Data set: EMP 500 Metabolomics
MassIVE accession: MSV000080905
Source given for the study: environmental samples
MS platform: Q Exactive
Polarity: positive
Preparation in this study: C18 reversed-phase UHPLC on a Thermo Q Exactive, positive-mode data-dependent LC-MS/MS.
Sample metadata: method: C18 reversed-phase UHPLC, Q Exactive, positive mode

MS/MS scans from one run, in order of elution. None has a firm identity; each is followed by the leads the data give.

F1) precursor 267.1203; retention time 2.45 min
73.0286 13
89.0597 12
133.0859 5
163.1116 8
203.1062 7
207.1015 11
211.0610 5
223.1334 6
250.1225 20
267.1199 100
Tentative composition C12H20NaO5+. A better scan would help confirm this.
Peak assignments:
73.0286 C3H5O2+
89.0597 C4H9O2+
133.0859 C6H13O3+
163.1116 C11H15O+
207.1015 C12H15O3+
267.1199 C12H20NaO5+ precursor

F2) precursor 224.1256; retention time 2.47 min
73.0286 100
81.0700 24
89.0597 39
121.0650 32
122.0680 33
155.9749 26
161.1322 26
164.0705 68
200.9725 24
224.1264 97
Tentative composition C10H19NNaO3+. Another ion of the same compound would help confirm this.
Peak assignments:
73.0286 C3H5O2+
81.0700 C6H9+
89.0597 C4H9O2+
121.0650 C8H9O+
224.1264 C10H19NNaO3+ precursor

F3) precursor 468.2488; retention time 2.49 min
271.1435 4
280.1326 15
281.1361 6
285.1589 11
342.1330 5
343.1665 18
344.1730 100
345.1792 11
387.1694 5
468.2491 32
Ranked ion formulas (unconfirmed): C26H34N3O5+ (score 0.71, explains 83%). Top candidate: [M+H]+ of C26H33N3O5. Under C26H34N3O5+: fragment formulas: 387.1694 C24H23N2O3+, 343.1665 C19H23N2O4+, 342.1330 C19H20NO5+, 285.1589 C17H21N2O2+, 280.1326 C18H18NO2+, 271.1435 C16H19N2O2+. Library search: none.

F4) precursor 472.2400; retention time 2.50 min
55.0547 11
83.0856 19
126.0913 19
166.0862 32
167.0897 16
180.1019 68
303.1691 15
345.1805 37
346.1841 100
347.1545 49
Fragments with one fitting formula: 126.0913 C7H12NO+, 83.0856 C6H11+, 55.0547 C4H7+. No confident formula. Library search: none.

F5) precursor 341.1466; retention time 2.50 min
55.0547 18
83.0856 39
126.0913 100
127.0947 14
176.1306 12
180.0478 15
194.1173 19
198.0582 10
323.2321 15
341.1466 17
C17H22N2NaO4+; most likely C17H22N2O4 as [M+Na]+. No structure assigned. Another ion of the same compound would help confirm this.
Peak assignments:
55.0547 C4H7+
83.0856 C6H11+
126.0913 C7H12NO+
176.1306 C11H16N2+•
194.1173 C11H16NO2+
341.1466 C17H22N2NaO4+ precursor

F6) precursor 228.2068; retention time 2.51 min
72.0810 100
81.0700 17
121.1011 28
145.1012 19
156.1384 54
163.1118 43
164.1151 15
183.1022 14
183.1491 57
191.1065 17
Ion formula C12H26N3O+; adduct and structure open. A better scan would help confirm this.
Peak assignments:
72.0810 C4H10N+
81.0700 C6H9+
121.1011 C9H13+
156.1384 C9H18NO+
183.1491 C10H19N2O+

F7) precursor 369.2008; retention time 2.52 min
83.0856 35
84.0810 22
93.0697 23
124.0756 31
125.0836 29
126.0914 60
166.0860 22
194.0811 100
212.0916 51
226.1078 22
Fragments with one fitting formula: 126.0914 C7H12NO+, 124.0756 C7H10NO+, 93.0697 C7H9+, 84.0810 C5H10N+, 83.0856 C6H11+. Commonly read as 84.0810 (lysine or pipecolate immonium), though other structures fit. Ranked ion formulas (unconfirmed): C18H29N2O6+ (score 0.31, explains 92%). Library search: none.

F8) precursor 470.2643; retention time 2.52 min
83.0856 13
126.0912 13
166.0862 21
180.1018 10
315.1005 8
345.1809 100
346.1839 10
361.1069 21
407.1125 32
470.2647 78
Tentative composition C26H36N3O5+. Possibly formed in the source.
Peak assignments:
83.0856 C6H11+
126.0912 C7H12NO+
166.0862 C9H12NO2+
180.1018 C10H14NO2+
345.1809 C19H25N2O4+
470.2647 C26H36N3O5+ precursor

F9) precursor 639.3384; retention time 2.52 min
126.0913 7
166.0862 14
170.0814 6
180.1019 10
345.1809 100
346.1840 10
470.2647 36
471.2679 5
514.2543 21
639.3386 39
C34H47N4O8+; most likely C34H46N4O8 as [M+H]+. No structure assigned. Likely class: Tetrapyrroles and derivatives.
Peak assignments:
126.0913 C7H12NO+
166.0862 C9H12NO2+
170.0814 C8H12NO3+
180.1019 C10H14NO2+
345.1809 C19H25N2O4+
470.2647 C26H36N3O5+
514.2543 C27H36N3O7+
639.3386 C34H47N4O8+ precursor

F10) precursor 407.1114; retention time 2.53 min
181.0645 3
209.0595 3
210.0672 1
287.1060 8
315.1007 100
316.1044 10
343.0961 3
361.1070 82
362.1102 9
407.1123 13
C23H19O7+; most likely C23H18O7 as [M+H]+. No structure assigned.
Peak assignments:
287.1060 C20H15O2+
315.1007 C21H15O3+
361.1070 C22H17O5+
407.1123 C23H19O7+ precursor

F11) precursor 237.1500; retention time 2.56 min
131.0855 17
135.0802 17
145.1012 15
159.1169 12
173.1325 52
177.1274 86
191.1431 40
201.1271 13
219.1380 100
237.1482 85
Fragments with one fitting formula: 173.1325 C13H17+, 159.1169 C12H15+, 145.1012 C11H13+, 131.0855 C10H11+. No confident formula. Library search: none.

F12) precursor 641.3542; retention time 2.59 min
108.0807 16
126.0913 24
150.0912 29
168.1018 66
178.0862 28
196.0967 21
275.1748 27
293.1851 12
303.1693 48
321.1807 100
Tentative composition C34H49N4O8+. Another ion of the same compound would help confirm this.
Peak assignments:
108.0807 C7H10N+
126.0913 C7H12NO+
150.0912 C9H12NO+
168.1018 C9H14NO2+
178.0862 C10H12NO2+
196.0967 C10H14NO3+
275.1748 C16H23N2O2+
293.1851 C16H25N2O3+
303.1693 C17H23N2O3+
321.1807 C17H25N2O4+

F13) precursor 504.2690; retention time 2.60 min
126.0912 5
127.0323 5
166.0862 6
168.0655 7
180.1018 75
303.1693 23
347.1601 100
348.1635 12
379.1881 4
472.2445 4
Fragments with one fitting formula: 168.0655 C8H10NO3+. Ranked ion formulas (unconfirmed): C22H44NNaO8P+ (score 0.43, explains 90%). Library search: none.

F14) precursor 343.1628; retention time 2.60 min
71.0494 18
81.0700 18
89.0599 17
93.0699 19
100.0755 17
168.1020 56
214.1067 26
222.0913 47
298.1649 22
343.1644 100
Tentative composition C17H24N2NaO4+. Another ion of the same compound would help confirm this.
Peak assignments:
71.0494 C4H7O+
81.0700 C6H9+
93.0699 C7H9+
100.0755 C5H10NO+
168.1020 C9H14NO2+
214.1067 C10H16NO4+
222.0913 C15H12NO+
298.1649 C16H23N2NaO2+•
343.1644 C17H24N2NaO4+ precursor

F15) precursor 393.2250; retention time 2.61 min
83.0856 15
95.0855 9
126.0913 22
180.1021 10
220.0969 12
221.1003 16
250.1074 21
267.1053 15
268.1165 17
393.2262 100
Fragments with one fitting formula: 126.0913 C7H12NO+, 95.0855 C7H11+, 83.0856 C6H11+. No confident formula. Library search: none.
